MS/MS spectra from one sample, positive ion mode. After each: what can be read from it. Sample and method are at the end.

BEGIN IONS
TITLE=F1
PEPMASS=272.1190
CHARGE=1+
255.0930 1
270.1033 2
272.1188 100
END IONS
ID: C18H14N3+; most likely C18H13N3 as [M+H]+. No structure assigned. RT 10.7 min.

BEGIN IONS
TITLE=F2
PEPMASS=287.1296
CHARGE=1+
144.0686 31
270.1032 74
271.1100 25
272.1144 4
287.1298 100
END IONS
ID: Best ion formula, uncertain: C18H15N4+. RT 10.8 min.
Structure candidates for C18H14N4 [M+H]+, most likely first: 0.11 Nc1ccc(-c2ccc(N)c3cccnc23)c2ncccc12 (in silico); 0.89 none of these
Assigned peaks: 144.0686: C9H8N2+•; 270.1032: C18H12N3+ loss of NH3; 287.1298: precursor

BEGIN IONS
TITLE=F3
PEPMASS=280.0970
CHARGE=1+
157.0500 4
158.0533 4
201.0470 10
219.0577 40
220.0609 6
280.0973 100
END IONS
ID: Best ion formula, uncertain: C18H16OP+. What was isolated is the M+1 isotope of that ion. RT 10.9 min.

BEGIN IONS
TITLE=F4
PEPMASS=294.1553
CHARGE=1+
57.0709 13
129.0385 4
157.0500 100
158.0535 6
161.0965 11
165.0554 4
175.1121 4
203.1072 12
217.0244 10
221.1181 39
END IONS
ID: Likely Triethyl citrate, CCOC(=O)CC(O)(CC(=O)OCC)C(=O)OCC (C12H20O7, [M+NH4]+). Class: Carboxylic acids and derivatives. This scan alone may not settle the call. RT 10.9 min.
Structure candidates for C12H20O7 [M+NH4]+, most likely first: 0.89 Triethyl citrate, CCOC(=O)CC(O)(CC(=O)OCC)C(=O)OCC; 0.11 none of these
Assigned peaks: 57.0709: C4H9+; 157.0500: C7H9O4+; 161.0965: C11H13O+; 165.0554: C9H9O3+

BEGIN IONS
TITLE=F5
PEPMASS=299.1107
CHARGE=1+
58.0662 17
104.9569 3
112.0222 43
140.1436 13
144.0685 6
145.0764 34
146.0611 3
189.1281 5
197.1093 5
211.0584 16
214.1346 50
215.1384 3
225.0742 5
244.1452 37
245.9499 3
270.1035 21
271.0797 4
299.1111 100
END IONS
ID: Ion formula C12H20NaO7+; adduct and structure open. Much of the strong signal is not assigned to this ion. RT 10.9 min.

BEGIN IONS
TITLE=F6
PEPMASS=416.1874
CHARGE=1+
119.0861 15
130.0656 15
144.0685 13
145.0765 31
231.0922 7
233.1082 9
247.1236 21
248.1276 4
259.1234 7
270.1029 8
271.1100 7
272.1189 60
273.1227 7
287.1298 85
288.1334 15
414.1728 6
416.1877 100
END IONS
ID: Small ions: 145.0765 C9H9N2+, 130.0656 C9H8N+, 119.0861 C9H11+. Often a marker: 130.0656 (indole methylene); isomers are possible. RT 11.1 min.

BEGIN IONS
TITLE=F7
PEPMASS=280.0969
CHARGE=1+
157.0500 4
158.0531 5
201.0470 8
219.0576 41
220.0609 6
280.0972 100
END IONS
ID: Best ion formula, uncertain: C18H16OP+. What was isolated is the M+1 isotope of that ion. RT 11.1 min.

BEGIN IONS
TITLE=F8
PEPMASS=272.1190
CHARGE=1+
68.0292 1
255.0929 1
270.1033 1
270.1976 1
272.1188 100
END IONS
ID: C18H14N3+; most likely C18H13N3 as [M+H]+. No structure assigned. RT 11.1 min.

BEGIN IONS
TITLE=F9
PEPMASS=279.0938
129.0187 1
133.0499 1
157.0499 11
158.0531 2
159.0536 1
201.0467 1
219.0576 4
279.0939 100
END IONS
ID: Best ion formula, uncertain: C18H16OP+. RT 11.1 min.

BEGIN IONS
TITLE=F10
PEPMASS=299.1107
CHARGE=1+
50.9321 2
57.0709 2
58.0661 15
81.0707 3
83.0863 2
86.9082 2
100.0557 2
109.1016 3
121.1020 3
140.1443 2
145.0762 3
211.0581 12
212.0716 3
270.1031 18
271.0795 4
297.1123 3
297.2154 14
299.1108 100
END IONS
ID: Ion formula C12H20NaO7+; adduct and structure open. RT 11.1 min.

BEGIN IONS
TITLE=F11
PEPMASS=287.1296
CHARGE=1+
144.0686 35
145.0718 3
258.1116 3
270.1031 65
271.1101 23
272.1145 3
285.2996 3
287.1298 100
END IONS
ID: Best ion formula, uncertain: C18H15N4+. RT 11.2 min.
Assigned peaks: 144.0686: C9H8N2+•; 270.1031: C18H12N3+ loss of NH3; 287.1298: precursor

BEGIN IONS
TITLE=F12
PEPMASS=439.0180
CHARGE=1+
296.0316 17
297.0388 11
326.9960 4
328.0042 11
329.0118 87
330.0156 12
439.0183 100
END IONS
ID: Tentative formulas, best first: C19H11N4O5S2+ 0.12. RT 11.2 min.

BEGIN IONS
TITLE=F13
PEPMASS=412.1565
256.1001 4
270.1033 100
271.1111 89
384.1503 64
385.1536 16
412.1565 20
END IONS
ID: Tentative formulas, best first: C20H28Cl2N3O2+ 0.25. RT 11.3 min.

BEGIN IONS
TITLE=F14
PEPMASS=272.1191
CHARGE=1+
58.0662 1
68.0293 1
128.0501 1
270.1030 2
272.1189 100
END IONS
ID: Best ion formula, uncertain: C18H14N3+. RT 11.3 min.

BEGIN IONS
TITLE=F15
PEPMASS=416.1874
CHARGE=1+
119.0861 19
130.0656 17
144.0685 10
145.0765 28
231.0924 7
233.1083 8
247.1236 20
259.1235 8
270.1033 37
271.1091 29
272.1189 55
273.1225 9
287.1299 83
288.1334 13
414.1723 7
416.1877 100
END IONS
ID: Small ions: 145.0765 C9H9N2+, 130.0656 C9H8N+, 119.0861 C9H11+. Often a marker: 130.0656 (indole methylene); isomers are possible. RT 11.3 min.

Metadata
Species: Homo sapiens
Acquired on: Q Exactive
Study design: Human cell lines (HCT116, HEK293, MCF7, HepG2) were treated with the short-chain fatty acids acetate, propionate or butyrate, against untreated controls, to study effects on histone acetylation and SCFA metabolism. Metabolomics with 13C-labelled SCFAs and siRNA knockdowns of ACLY, ACSS2 and PCC were also run.
Material: cultured cells
Time: 0.16 h
Treatment: Propionate
Study: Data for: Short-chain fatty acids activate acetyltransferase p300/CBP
